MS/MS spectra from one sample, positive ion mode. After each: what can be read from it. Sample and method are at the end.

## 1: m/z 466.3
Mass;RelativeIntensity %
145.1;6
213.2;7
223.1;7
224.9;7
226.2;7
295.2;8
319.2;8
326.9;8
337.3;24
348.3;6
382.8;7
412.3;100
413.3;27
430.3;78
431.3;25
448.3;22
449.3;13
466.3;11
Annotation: Tentatively glycocholic acid, CC(CCC(=O)NCC(=O)O)C1CCC2C3C(O)CC4CC(O)CCC4(C)C3CC(O)C12C (C26H43NO6, [M+H]+). Class: Steroids and steroid derivatives. Retention 2.9 min.
Possible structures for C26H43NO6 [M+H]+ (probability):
- glycocholic acid, CC(CCC(=O)NCC(=O)O)C1CCC2C3C(O)CC4CC(O)CCC4(C)C3CC(O)C12C 0.67
- CC(CCC(=O)NCC(=O)O)C1CCC2C3(O)CCC4CC(O)CCC4(C)C3CC(O)C12C 0.04
- other 0.29

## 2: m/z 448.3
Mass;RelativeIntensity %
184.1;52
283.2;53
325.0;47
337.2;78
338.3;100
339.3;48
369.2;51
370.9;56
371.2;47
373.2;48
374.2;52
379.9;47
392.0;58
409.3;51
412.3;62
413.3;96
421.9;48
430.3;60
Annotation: Ion formula probably C26H42NO5+. Retention 3.0 min.

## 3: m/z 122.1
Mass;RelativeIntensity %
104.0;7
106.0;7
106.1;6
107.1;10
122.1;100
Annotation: Tentatively N,N-Dimethylaniline, CN(C)c1ccccc1 (C8H11N, [M+H]+). Retention 4.3 min.

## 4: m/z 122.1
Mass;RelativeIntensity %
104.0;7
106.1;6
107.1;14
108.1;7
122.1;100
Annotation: C8H12N+; most likely C8H11N as [M+H]+. No structure assigned. Retention 6.0 min.

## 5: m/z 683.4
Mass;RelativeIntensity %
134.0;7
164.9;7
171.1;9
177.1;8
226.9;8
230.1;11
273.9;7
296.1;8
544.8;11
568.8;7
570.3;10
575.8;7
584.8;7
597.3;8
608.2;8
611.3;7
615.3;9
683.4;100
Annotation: Ion formula probably C35H64NaO11+. This ion alone may not settle the call. Retention 6.2 min.

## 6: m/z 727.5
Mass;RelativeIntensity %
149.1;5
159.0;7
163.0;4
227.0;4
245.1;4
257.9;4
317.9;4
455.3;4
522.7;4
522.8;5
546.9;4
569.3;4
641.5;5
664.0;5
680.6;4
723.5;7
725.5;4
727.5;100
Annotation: Ion formula probably C38H62N4NaO8+. The selected precursor is its M+2 isotope peak. Retention 6.2 min.

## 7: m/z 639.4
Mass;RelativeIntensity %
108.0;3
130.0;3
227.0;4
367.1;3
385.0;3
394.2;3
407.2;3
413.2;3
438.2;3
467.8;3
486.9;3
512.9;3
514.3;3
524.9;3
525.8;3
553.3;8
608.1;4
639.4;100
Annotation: Ion formula probably C33H60NaO10+. This ion alone may not settle the call. Retention 6.3 min.

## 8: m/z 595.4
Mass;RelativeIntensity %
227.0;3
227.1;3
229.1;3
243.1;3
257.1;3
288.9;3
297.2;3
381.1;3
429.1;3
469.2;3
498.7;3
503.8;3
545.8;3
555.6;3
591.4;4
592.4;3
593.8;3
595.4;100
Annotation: Ion formula probably C31H56NaO9+. This ion alone may not settle the call. Retention 6.3 min.

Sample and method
MS platform: maXis
Method: LC-ESI-qToF MS/MS, maXis
Run type: blank
Project: Cyanobacteria
